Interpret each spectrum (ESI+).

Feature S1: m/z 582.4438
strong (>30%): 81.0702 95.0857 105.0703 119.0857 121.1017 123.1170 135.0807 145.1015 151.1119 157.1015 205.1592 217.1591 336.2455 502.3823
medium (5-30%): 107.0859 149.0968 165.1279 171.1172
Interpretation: Tentative formulas, best first: C37H61NO2P+, score 0.09. Fragments with one fitting formula: 171.1172 C13H15+, 157.1015 C12H13+, 149.0968 C10H13O+, 145.1015 C11H13+, 123.1170 C9H15+, 121.1017 C9H13+, 119.0857 C9H11+, 107.0859 C8H11+, 105.0703 C8H9+, 95.0857 C7H11+, 81.0702 C6H9+. tR 10.7 min.

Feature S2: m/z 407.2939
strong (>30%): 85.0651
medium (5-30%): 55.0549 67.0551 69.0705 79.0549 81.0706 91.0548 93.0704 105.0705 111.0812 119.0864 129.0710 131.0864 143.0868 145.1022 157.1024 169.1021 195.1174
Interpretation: Tentative formulas, best first: C28H39O2+, score 0.83. Assuming C28H39O2+: fragments: 195.1174 C15H15+, 169.1021 C13H13+, 157.1024 C12H13+, 145.1022 C11H13+, 143.0868 C11H11+, 131.0864 C10H11+, 129.0710 C10H9+, 119.0864 C9H11+, 111.0812 C7H11O+, 105.0705 C8H9+, 93.0704 C7H9+, 91.0548 C7H7+, 85.0651 C5H9O+, 81.0706 C6H9+, 79.0549 C6H7+, 69.0705 C5H9+, 67.0551 C5H7+, 55.0549 C4H7+. tR 9.7 min.

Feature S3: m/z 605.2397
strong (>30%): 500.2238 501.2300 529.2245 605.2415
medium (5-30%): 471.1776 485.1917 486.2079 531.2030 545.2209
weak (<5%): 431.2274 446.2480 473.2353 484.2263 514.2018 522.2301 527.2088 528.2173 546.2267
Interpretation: Tentatively C=Cc1c(C)c2cc3nc(c4c5[nH]c(cc6nc(cc1[nH]2)C(C)=C6CC)c(C)c5C(=O)C4(O)C(=O)OC)C(C=CC(=O)O)=C3C (C35H32N4O6, [M+H]+). Class: Tetrapyrroles and derivatives. (p = 0.54). tR 10.0 min.
Annotated peaks: 446.2480 C32H32NO+; 471.1776 C27H25N3O5+•; 486.2079 C33H28NO3+; 500.2238 C34H30NO3+; 514.2018 C34H28NO4+ (CH5N3O2 lost); 522.2301 C33H32NO5+ (C2HN3O lost); 527.2088 C33H27N4O3+ (C2H6O3 lost); 529.2245 C33H29N4O3+ (C2H4O3 lost); 531.2030 C32H27N4O4+ (C3H6O2 lost); 545.2209 C33H29N4O4+ (C2H4O2 lost); 605.2415 precursor
Ranked candidates for C35H32N4O6 [M+H]+: C=Cc1c(C)c2cc3nc(c4c5[nH]c(cc6nc(cc1[nH]2)C(C)=C6CC)c(C)c5C(=O)C4(O)C(=O)OC)C(C=CC(=O)O)=C3C 0.54; not listed 0.46

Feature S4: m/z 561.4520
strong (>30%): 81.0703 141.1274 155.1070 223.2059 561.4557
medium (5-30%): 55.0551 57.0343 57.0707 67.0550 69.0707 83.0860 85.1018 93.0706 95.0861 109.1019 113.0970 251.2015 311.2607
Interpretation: Tentative composition C35H61O5+. tR 10.2 min.
Annotated peaks: 55.0551 C4H7+; 57.0343 C3H5O+; 57.0707 C4H9+; 67.0550 C5H7+; 69.0707 C5H9+; 81.0703 C6H9+; 83.0860 C6H11+; 85.1018 C6H13+; 93.0706 C7H9+; 95.0861 C7H11+; 109.1019 C8H13+; 113.0970 C7H13O+; 141.1274 C9H17O+; 155.1070 C9H15O2+; 223.2059 C15H27O+; 251.2015 C16H27O2+; 311.2607 C19H35O3+; 561.4557 precursor

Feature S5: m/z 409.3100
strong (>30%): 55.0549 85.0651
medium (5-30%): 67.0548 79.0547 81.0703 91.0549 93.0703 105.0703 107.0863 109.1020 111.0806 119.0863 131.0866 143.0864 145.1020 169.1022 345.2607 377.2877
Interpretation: Tentative formulas, best first: C28H41O2+, score 0.74. Assuming C28H41O2+: assigned ions: 169.1022 C13H13+, 145.1020 C11H13+, 143.0864 C11H11+, 131.0866 C10H11+, 119.0863 C9H11+, 111.0806 C7H11O+, 109.1020 C8H13+, 107.0863 C8H11+, 105.0703 C8H9+, 93.0703 C7H9+, 91.0549 C7H7+, 85.0651 C5H9O+, 81.0703 C6H9+, 79.0547 C6H7+, 67.0548 C5H7+, 55.0549 C4H7+. tR 9.9 min.

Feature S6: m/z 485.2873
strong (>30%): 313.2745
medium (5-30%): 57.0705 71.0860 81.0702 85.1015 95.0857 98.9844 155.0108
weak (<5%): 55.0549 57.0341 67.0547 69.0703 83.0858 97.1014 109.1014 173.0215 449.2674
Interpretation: A weak lead: LPG 16:0, C22H45O9P, [M+H]+. (p = 0.67). tR 9.6 min.
Annotated peaks: 57.0341 C3H5O+; 57.0705 C4H9+; 67.0547 C5H7+; 71.0860 C5H11+; 81.0702 C6H9+; 83.0858 C6H11+; 85.1015 C6H13+; 95.0857 C7H11+; 98.9844 H4O4P+; 109.1014 C8H13+; 155.0108 C3H8O5P+; 313.2745 C19H37O3+; 449.2674 C22H42O7P+ (2 H2O lost)

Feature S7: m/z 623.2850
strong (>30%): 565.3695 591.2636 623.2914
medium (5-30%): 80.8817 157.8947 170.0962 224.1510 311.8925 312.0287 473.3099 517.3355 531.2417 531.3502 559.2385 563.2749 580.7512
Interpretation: Composition C36H39N4O6+; not identified further. This scan alone may not settle the call. tR 10.0 min.

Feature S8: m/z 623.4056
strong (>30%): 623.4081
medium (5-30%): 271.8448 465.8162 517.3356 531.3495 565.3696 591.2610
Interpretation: Composition C40H56NaO4+; not identified further. Another ion of the same compound would help confirm this. tR 10.1 min.

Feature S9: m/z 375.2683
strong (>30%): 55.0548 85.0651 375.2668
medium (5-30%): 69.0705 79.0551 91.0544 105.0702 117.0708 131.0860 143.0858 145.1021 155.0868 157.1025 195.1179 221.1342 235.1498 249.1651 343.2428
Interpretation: Tentative formulas, best first: C27H35O+, score 0.86. Assuming C27H35O+: peaks explained: 343.2428 C26H31+, 249.1651 C19H21+, 235.1498 C18H19+, 221.1342 C17H17+, 195.1179 C15H15+, 155.0868 C12H11+, 145.1021 C11H13+, 143.0858 C11H11+, 131.0860 C10H11+, 117.0708 C9H9+, 105.0702 C8H9+, 91.0544 C7H7+, 85.0651 C5H9O+, 79.0551 C6H7+, 69.0705 C5H9+, 55.0548 C4H7+. Losses from the precursor: CH4O to 343.2428. tR 9.7 min.

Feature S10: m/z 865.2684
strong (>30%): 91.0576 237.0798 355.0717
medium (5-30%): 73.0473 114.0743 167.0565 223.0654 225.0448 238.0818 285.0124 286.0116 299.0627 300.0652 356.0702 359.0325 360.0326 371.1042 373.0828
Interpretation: Likely siloxane background ion. (p = 0.95). tR 10.8 min.

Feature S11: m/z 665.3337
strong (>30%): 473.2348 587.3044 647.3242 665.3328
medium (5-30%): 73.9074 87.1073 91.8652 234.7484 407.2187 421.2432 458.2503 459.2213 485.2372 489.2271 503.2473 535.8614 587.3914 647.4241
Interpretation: Tentative formulas, best first: C39H45N4O6+, score 0.20. Losses from the precursor: H2O to 647.3242. tR 10.3 min.

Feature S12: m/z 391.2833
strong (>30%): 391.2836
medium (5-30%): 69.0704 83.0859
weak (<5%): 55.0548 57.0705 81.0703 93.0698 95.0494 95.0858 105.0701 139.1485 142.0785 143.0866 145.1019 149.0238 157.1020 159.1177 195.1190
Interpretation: Tentative composition C24H39O4+. (p = 0.79). tR 9.8 min.
Annotated peaks: 55.0548 C4H7+; 57.0705 C4H9+; 69.0704 C5H9+; 81.0703 C6H9+; 83.0859 C6H11+; 93.0698 C7H9+; 95.0494 C6H7O+; 95.0858 C7H11+; 105.0701 C8H9+; 139.1485 C10H19+; 143.0866 C11H11+; 145.1019 C11H13+; 149.0238 C8H5O3+; 157.1020 C12H13+; 159.1177 C12H15+; 391.2836 precursor

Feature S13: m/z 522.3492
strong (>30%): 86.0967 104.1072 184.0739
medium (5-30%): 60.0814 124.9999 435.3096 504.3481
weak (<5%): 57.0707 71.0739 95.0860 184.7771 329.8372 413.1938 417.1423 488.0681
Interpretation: Fragments with one fitting formula: 104.1072 C5H14NO+, 86.0967 C5H12N+, 60.0814 C3H10N+. Possible markers: 104.1072 (choline). tR 9.9 min.

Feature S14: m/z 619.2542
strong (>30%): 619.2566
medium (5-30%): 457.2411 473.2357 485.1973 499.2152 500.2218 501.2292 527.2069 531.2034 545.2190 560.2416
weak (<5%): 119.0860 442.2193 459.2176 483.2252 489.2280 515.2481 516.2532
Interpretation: C36H35N4O6+; most likely C36H34N4O6 as [M+H]+. No structure assigned. Class: Tetrapyrroles and derivatives. (p = 0.83). tR 10.1 min.
Annotated peaks: 119.0860 C9H11+; 442.2193 C32H28NO+; 515.2481 C33H31N4O2+; 527.2069 C33H27N4O3+ (C3H8O3 lost); 531.2034 C32H27N4O4+ (C4H8O2 lost); 545.2190 C33H29N4O4+ (C3H6O2 lost); 619.2566 precursor

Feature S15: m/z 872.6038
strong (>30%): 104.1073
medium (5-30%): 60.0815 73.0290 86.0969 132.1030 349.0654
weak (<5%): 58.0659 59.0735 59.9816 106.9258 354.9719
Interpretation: Tentative composition C54H82NO8+. tR 10.4 min.
Annotated peaks: 58.0659 C3H8N+; 60.0815 C3H10N+; 73.0290 C3H5O2+; 86.0969 C5H12N+; 104.1073 C5H14NO+; 132.1030 C6H14NO2+

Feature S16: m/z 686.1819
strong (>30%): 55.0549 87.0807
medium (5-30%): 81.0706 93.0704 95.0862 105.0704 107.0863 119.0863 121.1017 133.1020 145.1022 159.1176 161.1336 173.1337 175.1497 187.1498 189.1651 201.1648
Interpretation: Fragments with one fitting formula: 173.1337 C13H17+, 161.1336 C12H17+, 159.1176 C12H15+, 145.1022 C11H13+, 133.1020 C10H13+, 121.1017 C9H13+, 119.0863 C9H11+, 107.0863 C8H11+, 105.0704 C8H9+, 95.0862 C7H11+, 93.0704 C7H9+, 81.0706 C6H9+, 55.0549 C4H7+. tR 10.5 min.

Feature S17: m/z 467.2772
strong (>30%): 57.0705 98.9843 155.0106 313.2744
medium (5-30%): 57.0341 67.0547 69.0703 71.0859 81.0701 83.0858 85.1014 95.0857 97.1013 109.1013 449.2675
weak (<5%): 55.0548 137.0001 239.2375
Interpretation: Tentative composition C22H44O8P+. Class: Glycerophospholipids. (p = 0.68). tR 9.6 min.
Annotated peaks: 57.0341 C3H5O+; 57.0705 C4H9+; 67.0547 C5H7+; 69.0703 C5H9+; 71.0859 C5H11+; 81.0701 C6H9+; 83.0858 C6H11+; 85.1014 C6H13+; 95.0857 C7H11+; 97.1013 C7H13+; 98.9843 H4O4P+; 109.1013 C8H13+; 137.0001 C3H6O4P+; 155.0106 C3H8O5P+; 239.2375 C16H31O+; 313.2744 C19H37O3+; 449.2675 C22H42O7P+ (H2O lost)

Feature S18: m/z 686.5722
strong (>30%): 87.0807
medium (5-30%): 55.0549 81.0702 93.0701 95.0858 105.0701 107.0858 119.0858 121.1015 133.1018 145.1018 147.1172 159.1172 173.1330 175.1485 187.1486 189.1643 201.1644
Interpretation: Tentative composition C43H76NO5+. (p = 0.57). tR 10.5 min.
Annotated peaks: 55.0549 C4H7+; 81.0702 C6H9+; 87.0807 C5H11O+; 93.0701 C7H9+; 95.0858 C7H11+; 105.0701 C8H9+; 107.0858 C8H11+; 119.0858 C9H11+; 121.1015 C9H13+; 133.1018 C10H13+; 145.1018 C11H13+; 147.1172 C11H15+; 159.1172 C12H15+; 173.1330 C13H17+; 175.1485 C13H19+; 187.1486 C14H19+; 189.1643 C14H21+; 201.1644 C15H21+

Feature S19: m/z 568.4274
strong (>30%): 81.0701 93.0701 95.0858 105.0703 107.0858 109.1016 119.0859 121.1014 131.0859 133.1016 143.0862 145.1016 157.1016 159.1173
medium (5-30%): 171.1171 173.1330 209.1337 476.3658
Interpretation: Tentative formulas, best first: C38H54N3O+, score 0.09. Fragments with one fitting formula: 173.1330 C13H17+, 171.1171 C13H15+, 159.1173 C12H15+, 157.1016 C12H13+, 145.1016 C11H13+, 143.0862 C11H11+, 133.1016 C10H13+, 131.0859 C10H11+, 121.1014 C9H13+, 119.0859 C9H11+, 109.1016 C8H13+, 107.0858 C8H11+, 105.0703 C8H9+, 95.0858 C7H11+, 93.0701 C7H9+, 81.0701 C6H9+. tR 10.3 min.

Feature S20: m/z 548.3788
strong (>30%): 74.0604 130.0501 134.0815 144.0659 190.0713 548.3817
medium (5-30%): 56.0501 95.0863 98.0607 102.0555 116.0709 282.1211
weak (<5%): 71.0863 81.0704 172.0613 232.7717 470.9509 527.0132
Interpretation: Tentative composition C28H54NO9+. (p = 0.58). tR 9.8 min.
Annotated peaks: 56.0501 C3H6N+; 74.0604 C3H8NO+; 95.0863 C7H11+; 98.0607 C5H8NO+; 102.0555 C4H8NO2+; 116.0709 C5H10NO2+; 130.0501 C5H8NO3+; 134.0815 C5H12NO3+; 144.0659 C6H10NO3+; 190.0713 C7H12NO5+; 548.3817 precursor

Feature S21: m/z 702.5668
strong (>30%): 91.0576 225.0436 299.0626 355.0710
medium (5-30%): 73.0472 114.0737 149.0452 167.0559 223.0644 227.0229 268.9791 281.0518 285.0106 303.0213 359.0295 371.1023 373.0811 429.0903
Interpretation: Likely siloxane background ion. (p = 0.95). tR 10.2 min.

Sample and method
Organism: Cyanobacteria
Acquired on: Q Exactive
Method: Q Exactive positive, data-dependent top 28
Data set: Cyanobacteria 2286 metabolomics on Q Exactive
Repository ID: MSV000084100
